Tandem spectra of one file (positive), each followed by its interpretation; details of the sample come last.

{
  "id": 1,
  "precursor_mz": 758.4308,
  "ms2": [[55.0550, 19, "C4H7+"], [57.0343, 12, "C3H5O+"], [67.0549, 37, "C5H7+"], [69.0706, 20, "C5H9+"], [79.0548, 40, "C6H7+"], [81.0340, 9, "C5H5O+"], [81.0704, 34, "C6H9+"], [83.0496, 10, "C5H7O+"], [83.0861, 9, "C6H11+"], [91.0545, 22, "C7H7+"], [93.0703, 44, "C7H9+"], [95.0496, 12, "C6H7O+"], [95.0859, 10, "C7H11+"], [97.0652, 13, "C6H9O+"], [97.1015, 14, "C7H13+"], [105.0701, 13, "C8H9+"], [107.0497, 7, "C7H7O+"], [107.0858, 29, "C8H11+"], [109.0650, 7, "C7H9O+"], [109.1013, 7, "C8H13+"], [117.0700, 10, "C9H9+"], [119.0856, 13, "C9H11+"], [121.1013, 7, "C9H13+"], [133.1009, 10, "C10H13+"], [135.0802, 12, "C9H11O+"], [135.1167, 39, "C10H15+"], [145.1012, 11, "C11H13+"], [163.1116, 9, "C11H15O+"], [181.1218, 8, "C11H17O2+"], [193.1222, 14, "C12H17O2+"], [255.1586, 75, "C14H23O4+"], [289.1793, 19, "C18H25O3+"], [381.2267, 36, "C21H33O6+"], [543.3309, 18], [561.3411, 100, "C32H49O8+"], [562.3444, 8]]
}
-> C38H64NO14+; most likely C38H60O14 as [M+NH4]+. No structure assigned. Energy setting: 27.5.

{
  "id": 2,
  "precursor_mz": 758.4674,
  "ms2": [[55.0550, 34, "C4H7+"], [57.0343, 30, "C3H5O+"], [67.0550, 100, "C5H7+"], [69.0705, 33, "C5H9+"], [79.0548, 81, "C6H7+"], [81.0340, 58, "C5H5O+"], [81.0705, 93, "C6H9+"], [83.0497, 29, "C5H7O+"], [83.0861, 29, "C6H11+"], [85.0288, 22, "C4H5O2+"], [91.0543, 65, "C7H7+"], [93.0703, 77, "C7H9+"], [95.0497, 39, "C6H7O+"], [95.0859, 41, "C7H11+"], [105.0702, 61, "C8H9+"], [107.0858, 52, "C8H11+"], [109.1016, 22, "C8H13+"], [117.0701, 24, "C9H9+"], [119.0857, 57, "C9H11+"], [121.1015, 43, "C9H13+"], [131.0854, 31, "C10H11+"], [133.1012, 50, "C10H13+"], [135.1167, 27, "C10H15+"], [145.1013, 22, "C11H13+"], [147.1169, 33, "C11H15+"], [157.1017, 22, "C12H13+"], [159.1168, 21, "C12H15+"], [193.1220, 49, "C12H17O2+"], [211.1326, 47, "C12H19O3+"], [259.2051, 31, "C18H27O+"], [277.2162, 21, "C18H29O2+"], [285.1691, 50, "C15H25O5+"], [333.2406, 27], [351.2516, 39], [543.3663, 22], [561.3790, 44, "C33H53O7+"]]
}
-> C39H68NO13+; most likely C39H64O13 as [M+NH4]+. No structure assigned. Energy setting: 27.5.

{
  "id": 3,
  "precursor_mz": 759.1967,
  "ms2": [[57.0342, 2], [61.0291, 1], [69.0342, 2], [73.0290, 8, "C3H5O2+"], [85.0290, 5, "C4H5O2+"], [97.0288, 4], [115.0392, 2], [121.0285, 1], [127.0390, 2], [133.0499, 1], [137.0232, 2], [145.0492, 2], [153.0179, 2], [165.0178, 1], [229.0493, 3], [257.0443, 2], [285.0386, 1], [303.0493, 100, "C15H11O7+"], [304.0526, 4], [465.1023, 20, "C21H21O12+"], [466.1079, 1]]
}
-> Tentatively O=c1c(OC2OC(CO)C(O)C(O)C2OC2OCC(O)C(O)C2O)c(-c2ccc(O)c(O)c2)oc2cc(OC3OC(CO)C(O)C(O)C3O)cc(O)c12 or a related isomer (C32H38O21, [M+H]+). Likely class: Flavonoids. Energy setting: 27.5.
Possible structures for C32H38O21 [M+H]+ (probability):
  O=c1c(OC2OC(CO)C(O)C(O)C2OC2OCC(O)C(OC3OC(CO)C(O)C(O)C3O)C2O)c(-c2ccc(O)c(O)c2)oc2cc(O)cc(O)c12 0.07
  O=c1c(OC2OC(CO)C(O)C(O)C2OC2OCC(O)C(O)C2O)c(-c2ccc(O)c(O)c2)oc2cc(OC3OC(CO)C(O)C(O)C3O)cc(O)c12 0.04
  none of these 0.89

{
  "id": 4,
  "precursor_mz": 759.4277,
  "ms2": [[55.0550, 4, "C4H7+"], [57.0343, 3, "C3H5O+"], [61.0291, 4, "C2H5O2+"], [67.0549, 12, "C5H7+"], [69.0342, 3, "C4H5O+"], [69.0706, 2, "C5H9+"], [73.0290, 3, "C3H5O2+"], [79.0548, 11, "C6H7+"], [81.0340, 5, "C5H5O+"], [81.0704, 10, "C6H9+"], [83.0497, 3, "C5H7O+"], [85.0290, 4, "C4H5O2+"], [91.0394, 3, "C3H7O3+"], [91.0545, 9, "C7H7+"], [93.0703, 11, "C7H9+"], [95.0495, 4, "C6H7O+"], [95.0859, 5, "C7H11+"], [97.0288, 3, "C5H5O2+"], [105.0701, 6, "C8H9+"], [107.0858, 5, "C8H11+"], [109.1012, 3, "C8H13+"], [117.0698, 3, "C9H9+"], [119.0856, 5, "C9H11+"], [121.1013, 4, "C9H13+"], [131.0856, 3, "C10H11+"], [135.1168, 3, "C10H15+"], [145.1013, 3, "C11H13+"], [147.1167, 4, "C11H15+"], [243.0821, 2], [283.1534, 3, "C15H23O5+"], [335.2579, 5, "C21H35O3+"], [336.2611, 3], [465.2093, 9, "C22H34NaO9+"], [535.2874, 6, "C27H44NaO9+"], [562.3832, 4, "C31H55NaO7+•"], [759.4268, 100, "C40H64NaO12+ (precursor)"]]
}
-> C40H64NaO12+; most likely C40H64O12 as [M+Na]+. No structure assigned. Energy setting: 27.5.
Possible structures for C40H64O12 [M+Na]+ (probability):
  Nonactin, CC1CC2CCC(O2)C(C)C(=O)OC(C)CC2CCC(O2)C(C)C(=O)OC(C)CC2CCC(O2)C(C)C(=O)OC(C)CC2CCC(O2)C(C)C(=O)O1 0.10
  none of these 0.90

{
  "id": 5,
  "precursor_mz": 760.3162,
  "ms2": [[53.0394, 2], [58.0659, 8, "C3H8N+"], [75.0446, 3], [77.0393, 3], [79.0548, 2], [91.0548, 4, "C7H7+"], [95.0495, 13, "C6H7O+"], [105.0338, 81, "C7H5O+"], [105.0702, 2], [108.0809, 2], [109.0651, 2], [110.0966, 3], [111.0805, 4, "C7H11O+"], [117.0700, 3, "C9H9+"], [129.0699, 4, "C10H9+"], [131.0850, 3], [152.1065, 3], [174.0912, 3], [202.1230, 2], [205.1015, 2], [218.1529, 4], [261.0911, 2], [340.1900, 3], [354.2069, 2], [368.1850, 18, "C22H26NO4+"], [372.2168, 4, "C22H30NO4+"], [404.2422, 7, "C23H34NO5+"], [476.2420, 3], [494.2523, 5], [526.2798, 9, "C30H40NO7+"], [536.2640, 3, "C31H38NO7+"], [554.2751, 5, "C31H40NO8+"], [586.3001, 38, "C32H44NO9+"], [587.3046, 2], [716.3293, 2], [760.3159, 100, "C38H50NO15+ (precursor)"]]
}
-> C38H50NO15+; most likely C38H49NO15 as [M+H]+. No structure assigned. Energy setting: 27.5.

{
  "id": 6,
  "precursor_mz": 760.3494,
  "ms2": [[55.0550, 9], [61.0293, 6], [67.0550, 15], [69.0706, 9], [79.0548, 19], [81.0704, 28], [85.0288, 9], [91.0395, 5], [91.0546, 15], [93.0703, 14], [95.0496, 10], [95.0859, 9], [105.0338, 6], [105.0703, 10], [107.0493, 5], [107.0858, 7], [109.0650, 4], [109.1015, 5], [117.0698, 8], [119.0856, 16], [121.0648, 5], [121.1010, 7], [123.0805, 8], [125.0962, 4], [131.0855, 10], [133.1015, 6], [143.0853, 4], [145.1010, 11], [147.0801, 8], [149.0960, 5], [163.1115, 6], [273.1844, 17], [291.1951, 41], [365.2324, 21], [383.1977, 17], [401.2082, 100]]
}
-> By mass alone: 145.1010 C11H13+, 133.1015 C10H13+, 131.0855 C10H11+, 123.0805 C8H11O+, 121.1010 C9H13+, 119.0856 C9H11+, 117.0698 C9H9+, 109.1015 C8H13+, 107.0858 C8H11+, 107.0493 C7H7O+, 105.0703 C8H9+, 95.0859 C7H11+, 95.0496 C6H7O+, 93.0703 C7H9+, 91.0546 C7H7+, 91.0395 C3H7O3+, 85.0288 C4H5O2+, 81.0704 C6H9+, 79.0548 C6H7+, 69.0706 C5H9+, 67.0550 C5H7+. Energy setting: 27.5.

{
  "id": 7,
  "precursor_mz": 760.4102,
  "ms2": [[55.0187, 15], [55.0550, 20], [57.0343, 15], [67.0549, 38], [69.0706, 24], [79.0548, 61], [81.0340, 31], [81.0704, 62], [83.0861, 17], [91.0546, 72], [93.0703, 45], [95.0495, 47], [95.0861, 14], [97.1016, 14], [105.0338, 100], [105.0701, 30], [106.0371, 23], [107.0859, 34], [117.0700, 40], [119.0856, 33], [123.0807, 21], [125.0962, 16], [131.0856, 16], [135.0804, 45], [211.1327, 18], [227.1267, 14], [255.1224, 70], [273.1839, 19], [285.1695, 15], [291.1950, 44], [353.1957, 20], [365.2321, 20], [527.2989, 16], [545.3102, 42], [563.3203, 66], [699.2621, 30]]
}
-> By mass alone: 135.0804 C9H11O+, 131.0856 C10H11+, 125.0962 C8H13O+, 123.0807 C8H11O+, 119.0856 C9H11+, 117.0700 C9H9+, 107.0859 C8H11+, 105.0701 C8H9+, 97.1016 C7H13+, 95.0861 C7H11+, 95.0495 C6H7O+, 93.0703 C7H9+, 91.0546 C7H7+, 83.0861 C6H11+, 81.0704 C6H9+, 81.0340 C5H5O+, 79.0548 C6H7+, 69.0706 C5H9+, 67.0549 C5H7+, 55.0550 C4H7+. Commonly read as 91.0546 (benzyl or tropylium), though other structures fit. Energy setting: 27.5.

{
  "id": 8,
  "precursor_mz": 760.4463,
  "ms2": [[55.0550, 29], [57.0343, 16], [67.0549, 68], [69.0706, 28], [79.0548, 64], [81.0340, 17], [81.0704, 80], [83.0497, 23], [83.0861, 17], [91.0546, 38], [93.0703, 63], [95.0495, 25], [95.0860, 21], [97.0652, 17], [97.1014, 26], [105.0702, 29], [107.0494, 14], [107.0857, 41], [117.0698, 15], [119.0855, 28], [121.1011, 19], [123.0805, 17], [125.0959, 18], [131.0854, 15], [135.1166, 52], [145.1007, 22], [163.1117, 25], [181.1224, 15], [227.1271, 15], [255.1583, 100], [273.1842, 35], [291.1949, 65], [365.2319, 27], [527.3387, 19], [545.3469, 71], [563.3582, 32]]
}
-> By mass alone: 163.1117 C11H15O+, 145.1007 C11H13+, 135.1166 C10H15+, 131.0854 C10H11+, 123.0805 C8H11O+, 121.1011 C9H13+, 119.0855 C9H11+, 117.0698 C9H9+, 107.0857 C8H11+, 107.0494 C7H7O+, 105.0702 C8H9+, 97.1014 C7H13+, 97.0652 C6H9O+, 95.0860 C7H11+, 95.0495 C6H7O+, 93.0703 C7H9+, 91.0546 C7H7+, 83.0861 C6H11+, 83.0497 C5H7O+, 81.0704 C6H9+, 81.0340 C5H5O+, 79.0548 C6H7+, 69.0706 C5H9+, 67.0549 C5H7+, 55.0550 C4H7+. Commonly read as 91.0546 (benzyl or tropylium), though other structures fit. Energy setting: 27.5.

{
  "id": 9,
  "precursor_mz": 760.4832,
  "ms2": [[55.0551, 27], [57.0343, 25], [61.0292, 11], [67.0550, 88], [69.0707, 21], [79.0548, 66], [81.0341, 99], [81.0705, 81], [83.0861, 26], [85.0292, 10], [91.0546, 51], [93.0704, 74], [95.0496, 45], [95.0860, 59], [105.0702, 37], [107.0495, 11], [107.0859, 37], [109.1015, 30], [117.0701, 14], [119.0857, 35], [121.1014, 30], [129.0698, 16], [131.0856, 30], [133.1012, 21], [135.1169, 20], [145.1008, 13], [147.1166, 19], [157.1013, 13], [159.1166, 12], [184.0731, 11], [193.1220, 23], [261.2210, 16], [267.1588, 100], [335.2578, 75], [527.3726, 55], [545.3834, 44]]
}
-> By mass alone: 159.1166 C12H15+, 157.1013 C12H13+, 147.1166 C11H15+, 145.1008 C11H13+, 135.1169 C10H15+, 133.1012 C10H13+, 131.0856 C10H11+, 129.0698 C10H9+, 121.1014 C9H13+, 119.0857 C9H11+, 117.0701 C9H9+, 109.1015 C8H13+, 107.0859 C8H11+, 107.0495 C7H7O+, 105.0702 C8H9+, 95.0860 C7H11+, 95.0496 C6H7O+, 93.0704 C7H9+, 91.0546 C7H7+, 85.0292 C4H5O2+, 83.0861 C6H11+, 81.0705 C6H9+, 81.0341 C5H5O+, 79.0548 C6H7+, 69.0707 C5H9+, 67.0550 C5H7+. Commonly read as 91.0546 (benzyl or tropylium), though other structures fit. Energy setting: 27.5.

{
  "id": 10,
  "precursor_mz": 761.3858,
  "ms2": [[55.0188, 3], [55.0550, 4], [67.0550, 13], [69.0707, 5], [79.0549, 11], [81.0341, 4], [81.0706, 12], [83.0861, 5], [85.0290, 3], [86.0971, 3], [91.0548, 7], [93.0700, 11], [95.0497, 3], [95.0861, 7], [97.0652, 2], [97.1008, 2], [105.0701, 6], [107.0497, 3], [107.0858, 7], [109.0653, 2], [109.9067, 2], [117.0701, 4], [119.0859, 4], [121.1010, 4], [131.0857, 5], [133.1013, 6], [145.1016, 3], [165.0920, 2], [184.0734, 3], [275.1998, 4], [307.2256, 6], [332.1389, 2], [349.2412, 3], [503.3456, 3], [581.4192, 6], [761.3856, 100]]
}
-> By mass alone: 145.1016 C11H13+, 133.1013 C10H13+, 131.0857 C10H11+, 121.1010 C9H13+, 119.0859 C9H11+, 117.0701 C9H9+, 109.0653 C7H9O+, 107.0858 C8H11+, 107.0497 C7H7O+, 105.0701 C8H9+, 97.1008 C7H13+, 97.0652 C6H9O+, 95.0861 C7H11+, 95.0497 C6H7O+, 93.0700 C7H9+, 91.0548 C7H7+, 86.0971 C5H12N+, 85.0290 C4H5O2+, 83.0861 C6H11+, 81.0706 C6H9+, 81.0341 C5H5O+, 79.0549 C6H7+, 67.0550 C5H7+, 55.0550 C4H7+. Commonly read as 91.0548 (benzyl or tropylium), though other structures fit. Energy setting: 27.5.

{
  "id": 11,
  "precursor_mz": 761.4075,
  "ms2": [[55.0550, 3, "C4H7+"], [61.0293, 3, "C2H5O2+"], [67.0549, 7, "C5H7+"], [69.0342, 3, "C4H5O+"], [69.0705, 2, "C5H9+"], [73.0292, 3, "C3H5O2+"], [79.0548, 5, "C6H7+"], [81.0340, 5, "C5H5O+"], [81.0705, 7, "C6H9+"], [83.0861, 2, "C6H11+"], [85.0290, 7, "C4H5O2+"], [91.0400, 2, "C3H7O3+"], [91.0547, 6, "C7H7+"], [93.0704, 5, "C7H9+"], [95.0497, 4, "C6H7O+"], [95.0859, 5, "C7H11+"], [97.0287, 4, "C5H5O2+"], [105.0704, 5, "C8H9+"], [107.0494, 2, "C7H7O+"], [107.0861, 3, "C8H11+"], [109.0653, 2, "C7H9O+"], [119.0857, 4, "C9H11+"], [121.1017, 2, "C9H13+"], [127.0390, 2, "C6H7O3+"], [131.0857, 2, "C10H11+"], [133.1015, 4, "C10H13+"], [147.1168, 3, "C11H15+"], [157.1016, 2, "C12H13+"], [193.1229, 2, "C12H17O2+"], [243.0843, 2, "C9H16NaO6+"], [275.2022, 3], [315.1930, 2, "C18H28NaO3+"], [469.2050, 10, "C21H34NaO10+"], [533.2724, 5, "C27H42NaO9+"], [564.3630, 2, "C30H53NaO8+•"], [761.4072, 100, "C39H62NaO13+ (precursor)"]]
}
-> Best ion formula, uncertain: C39H62NaO13+. Energy setting: 27.5.

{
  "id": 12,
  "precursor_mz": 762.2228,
  "ms2": [[55.0187, 4], [69.0342, 7, "C4H5O+"], [70.0658, 100, "C4H8N+"], [81.0341, 1], [85.0290, 1], [97.0288, 6, "C5H5O2+"], [109.0286, 5, "C6H5O2+"], [112.0759, 87, "C6H10NO+"], [113.0792, 1], [115.0392, 8, "C5H7O3+"], [116.0707, 2], [121.0286, 2], [140.0704, 68, "C7H10NO2+"], [158.0810, 10, "C7H12NO3+"], [175.0603, 1], [230.1013, 1], [242.1019, 1], [266.1015, 4], [284.1125, 15, "C13H18NO6+"], [287.0547, 17, "C15H11O6+"], [302.1230, 3], [329.0652, 3], [588.1729, 2]]
}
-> Best ion formula, uncertain: C35H40NO18+. Energy setting: 27.5.

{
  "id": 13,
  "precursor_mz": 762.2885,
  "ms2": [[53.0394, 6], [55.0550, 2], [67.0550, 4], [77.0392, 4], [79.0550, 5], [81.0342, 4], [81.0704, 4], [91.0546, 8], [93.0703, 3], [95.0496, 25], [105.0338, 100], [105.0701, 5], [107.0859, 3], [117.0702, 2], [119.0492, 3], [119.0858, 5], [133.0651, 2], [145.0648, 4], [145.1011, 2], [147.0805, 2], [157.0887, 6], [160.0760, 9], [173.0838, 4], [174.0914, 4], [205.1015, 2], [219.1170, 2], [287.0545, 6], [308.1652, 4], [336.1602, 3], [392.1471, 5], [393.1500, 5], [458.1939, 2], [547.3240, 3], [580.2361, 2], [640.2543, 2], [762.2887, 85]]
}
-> By mass alone: 119.0858 C9H11+, 95.0496 C6H7O+, 91.0546 C7H7+, 79.0550 C6H7+, 53.0394 C4H5+. Energy setting: 27.5.

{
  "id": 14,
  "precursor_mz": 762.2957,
  "ms2": [[53.0395, 3], [75.0446, 4], [77.0392, 4], [91.0546, 3], [94.0655, 4, "C6H8N+"], [95.0495, 16, "C6H7O+"], [105.0338, 99, "C7H5O+"], [105.0702, 2], [108.0811, 5, "C7H10N+"], [111.0807, 2], [119.0491, 2], [129.0696, 4, "C10H9+"], [138.0916, 3], [144.0808, 3], [146.0964, 3], [160.0757, 4, "C10H10NO+"], [177.0550, 5, "C10H9O3+"], [179.0847, 4], [193.1011, 2], [203.0857, 2], [205.1012, 3], [207.0806, 5, "C15H11O+"], [221.0960, 3], [233.0961, 2], [235.0755, 3], [249.0910, 2], [267.1017, 3], [370.1644, 10, "C21H24NO5+"], [478.2235, 3], [496.2321, 2], [524.2271, 3], [528.2606, 4, "C29H38NO8+"], [538.2413, 3], [556.2548, 4], [588.2794, 21, "C31H42NO10+"], [762.2941, 100, "C37H48NO16+ (precursor)"]]
}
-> Best ion formula, uncertain: C37H48NO16+. Energy setting: 27.5.

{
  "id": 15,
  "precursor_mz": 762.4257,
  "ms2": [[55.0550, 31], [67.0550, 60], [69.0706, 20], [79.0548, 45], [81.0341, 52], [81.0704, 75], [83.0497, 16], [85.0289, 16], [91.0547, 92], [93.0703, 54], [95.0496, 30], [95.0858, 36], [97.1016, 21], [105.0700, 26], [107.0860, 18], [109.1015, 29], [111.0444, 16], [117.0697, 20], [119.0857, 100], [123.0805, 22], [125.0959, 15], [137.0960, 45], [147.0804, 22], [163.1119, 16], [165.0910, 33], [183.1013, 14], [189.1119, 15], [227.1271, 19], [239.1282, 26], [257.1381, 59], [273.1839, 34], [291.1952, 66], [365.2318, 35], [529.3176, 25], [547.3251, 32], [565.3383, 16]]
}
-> By mass alone: 163.1119 C11H15O+, 123.0805 C8H11O+, 119.0857 C9H11+, 117.0697 C9H9+, 111.0444 C6H7O2+, 109.1015 C8H13+, 107.0860 C8H11+, 105.0700 C8H9+, 97.1016 C7H13+, 95.0858 C7H11+, 95.0496 C6H7O+, 93.0703 C7H9+, 91.0547 C7H7+, 85.0289 C4H5O2+, 83.0497 C5H7O+, 81.0704 C6H9+, 81.0341 C5H5O+, 79.0548 C6H7+, 69.0706 C5H9+, 67.0550 C5H7+, 55.0550 C4H7+. Commonly read as 91.0547 (benzyl or tropylium), though other structures fit. Energy setting: 27.5.

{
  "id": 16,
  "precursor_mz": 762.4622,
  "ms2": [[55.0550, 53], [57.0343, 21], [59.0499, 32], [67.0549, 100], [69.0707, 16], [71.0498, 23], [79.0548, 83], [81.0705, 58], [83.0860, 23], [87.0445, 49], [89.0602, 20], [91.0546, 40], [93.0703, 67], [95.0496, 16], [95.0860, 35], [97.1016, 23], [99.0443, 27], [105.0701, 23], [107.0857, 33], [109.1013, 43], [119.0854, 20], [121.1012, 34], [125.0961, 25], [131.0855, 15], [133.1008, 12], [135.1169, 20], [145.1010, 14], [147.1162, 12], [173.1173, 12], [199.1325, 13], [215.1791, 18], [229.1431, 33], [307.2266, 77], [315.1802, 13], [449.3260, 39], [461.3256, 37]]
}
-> By mass alone: 173.1173 C9H17O3+, 145.1010 C11H13+, 135.1169 C10H15+, 133.1008 C10H13+, 131.0855 C10H11+, 125.0961 C8H13O+, 121.1012 C9H13+, 119.0854 C9H11+, 109.1013 C8H13+, 107.0857 C8H11+, 105.0701 C8H9+, 99.0443 C5H7O2+, 97.1016 C7H13+, 95.0860 C7H11+, 95.0496 C6H7O+, 93.0703 C7H9+, 91.0546 C7H7+, 89.0602 C4H9O2+, 87.0445 C4H7O2+, 83.0860 C6H11+, 81.0705 C6H9+, 79.0548 C6H7+, 71.0498 C4H7O+, 67.0549 C5H7+, 59.0499 C3H7O+. Commonly read as 91.0546 (benzyl or tropylium), 89.0602 (polyethylene glycol unit), though other structures fit. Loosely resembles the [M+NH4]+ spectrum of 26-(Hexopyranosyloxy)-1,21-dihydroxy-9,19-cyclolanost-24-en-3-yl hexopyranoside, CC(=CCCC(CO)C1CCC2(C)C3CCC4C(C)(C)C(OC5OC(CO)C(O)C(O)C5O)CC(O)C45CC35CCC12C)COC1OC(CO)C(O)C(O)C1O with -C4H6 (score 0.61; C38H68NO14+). Energy setting: 27.5.

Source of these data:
Organism listed for the study: Aconitum carmichaelii
Acquired on: Q Exactive
Title: Reference metabolome of Aconitum carmichaelii, several tissues, redundant spectra removed
